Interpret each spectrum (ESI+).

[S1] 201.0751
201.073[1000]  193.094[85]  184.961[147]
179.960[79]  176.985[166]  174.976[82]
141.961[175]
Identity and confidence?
Reads as inorganic or metal-containing ion. This scan alone may not settle the call. Estimated probability 0.78. tR 1.0 min.

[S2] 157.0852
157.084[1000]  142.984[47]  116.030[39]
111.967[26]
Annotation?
Reads as inorganic or metal-containing ion. This scan alone may not settle the call. Estimated probability 0.68. tR 0.9 min.

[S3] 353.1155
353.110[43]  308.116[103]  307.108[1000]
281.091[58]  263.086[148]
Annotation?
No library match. Ranked ion formulas (unconfirmed): C16H21N2O5S+, score 0.38. Losses from the precursor: CH2O2 to 307.108. tR 0.8 min.

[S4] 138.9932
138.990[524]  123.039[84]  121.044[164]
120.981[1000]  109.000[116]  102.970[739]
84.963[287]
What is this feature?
Probably not a sample metabolite as such: calcium adduct ion, CaCH7O5+. Estimated probability 0.79. tR 1.0 min.

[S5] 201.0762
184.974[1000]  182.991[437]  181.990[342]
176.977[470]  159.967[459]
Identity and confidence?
Reads as inorganic or metal-containing ion. This scan alone may not settle the call. Estimated probability 0.78. tR 0.9 min.

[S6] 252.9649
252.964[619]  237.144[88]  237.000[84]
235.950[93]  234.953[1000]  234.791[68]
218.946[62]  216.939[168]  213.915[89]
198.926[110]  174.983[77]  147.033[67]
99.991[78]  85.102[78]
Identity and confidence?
Reads as inorganic or metal-containing ion. Estimated probability 0.80. tR 0.9 min.

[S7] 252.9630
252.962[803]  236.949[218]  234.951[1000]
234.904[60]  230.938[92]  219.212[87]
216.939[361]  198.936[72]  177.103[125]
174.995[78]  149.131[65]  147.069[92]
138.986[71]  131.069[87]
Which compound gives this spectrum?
Reads as inorganic or metal-containing ion. Estimated probability 0.80. tR 0.9 min.

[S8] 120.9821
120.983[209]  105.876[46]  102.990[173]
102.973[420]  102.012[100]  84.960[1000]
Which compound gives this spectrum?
Reads as inorganic or metal-containing ion. This scan alone may not settle the call. Estimated probability 0.76. tR 0.9 min.

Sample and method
Organism or sample type: Homo sapiens
Instrument: maXis
Preparation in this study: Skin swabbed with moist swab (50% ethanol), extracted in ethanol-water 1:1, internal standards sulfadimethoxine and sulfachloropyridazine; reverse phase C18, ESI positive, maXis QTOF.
Sample metadata: extract: ethanol-water 1:1; clinical group: healthy; method: C18 reverse phase, ESI positive, maXis; material: facial skin swab
Study: Shiseido skin samples
Keywords: skin, beauty products
